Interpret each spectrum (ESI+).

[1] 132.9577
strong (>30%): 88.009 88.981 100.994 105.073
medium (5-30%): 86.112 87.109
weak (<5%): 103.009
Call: Reads as inorganic or metal-containing ion. A better scan would help confirm this. Estimated probability 0.72. RT = 10.1 min

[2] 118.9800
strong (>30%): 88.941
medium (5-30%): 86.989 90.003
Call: Reads as inorganic or metal-containing ion. A better scan would help confirm this. Estimated probability 0.78. RT = 10.1 min

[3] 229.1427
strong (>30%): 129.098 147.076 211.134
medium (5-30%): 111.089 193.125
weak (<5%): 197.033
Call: Best ion formula, uncertain: C12H21O4+. A better scan would help confirm this. Estimated probability 0.73. RT = 10.1 min.
Peaks:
- 211.134 = C12H19O3+ (H2O lost)

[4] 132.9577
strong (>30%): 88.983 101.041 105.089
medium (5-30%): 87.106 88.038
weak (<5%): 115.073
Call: Reads as inorganic or metal-containing ion. A better scan would help confirm this. Estimated probability 0.75. RT = 10.1 min

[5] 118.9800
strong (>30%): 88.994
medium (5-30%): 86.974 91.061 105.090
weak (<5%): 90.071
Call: Reads as inorganic or metal-containing ion. A better scan would help confirm this. Estimated probability 0.78. RT = 10.1 min

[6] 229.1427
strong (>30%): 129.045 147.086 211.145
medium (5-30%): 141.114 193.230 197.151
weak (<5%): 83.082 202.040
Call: Best ion formula, uncertain: C12H21O4+. A better scan would help confirm this. Some main peaks are unassigned, so the spectrum may be mixed. RT = 10.1 min

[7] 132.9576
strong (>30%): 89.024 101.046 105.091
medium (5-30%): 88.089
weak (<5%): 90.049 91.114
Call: Reads as inorganic or metal-containing ion. A better scan would help confirm this. Estimated probability 0.78. RT = 10.1 min

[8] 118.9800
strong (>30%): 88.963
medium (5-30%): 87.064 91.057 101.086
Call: Reads as inorganic or metal-containing ion. A better scan would help confirm this. Estimated probability 0.78. RT = 10.1 min

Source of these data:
Organism: Homo sapiens
Instrument: LTQ Orbitrap Velos (Thermo Scientific)
Material: maternal plasma
Project: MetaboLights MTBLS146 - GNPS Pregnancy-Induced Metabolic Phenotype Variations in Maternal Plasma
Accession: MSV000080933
